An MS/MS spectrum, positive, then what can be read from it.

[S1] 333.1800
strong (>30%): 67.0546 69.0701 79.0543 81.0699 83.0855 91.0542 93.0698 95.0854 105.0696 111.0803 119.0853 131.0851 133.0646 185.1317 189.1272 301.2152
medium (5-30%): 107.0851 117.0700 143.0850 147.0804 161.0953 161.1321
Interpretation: Fragments with one fitting formula: 161.1321 C12H17+, 143.0850 C11H11+, 131.0851 C10H11+, 119.0853 C9H11+, 117.0700 C9H9+, 111.0803 C7H11O+, 107.0851 C8H11+, 105.0696 C8H9+, 95.0854 C7H11+, 93.0698 C7H9+, 91.0542 C7H7+, 83.0855 C6H11+, 81.0699 C6H9+, 79.0543 C6H7+, 69.0701 C5H9+, 67.0546 C5H7+. Commonly read as 91.0542 (benzyl or tropylium), though other structures fit. tR 6.5 min.

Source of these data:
Sample origin: Mus musculus
Acquired on: Q Exactive
Preparation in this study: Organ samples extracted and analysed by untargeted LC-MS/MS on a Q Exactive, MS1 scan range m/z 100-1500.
Sample metadata: material: heart; sex: female
Study: ABX 3D Mouse Plates 22-28
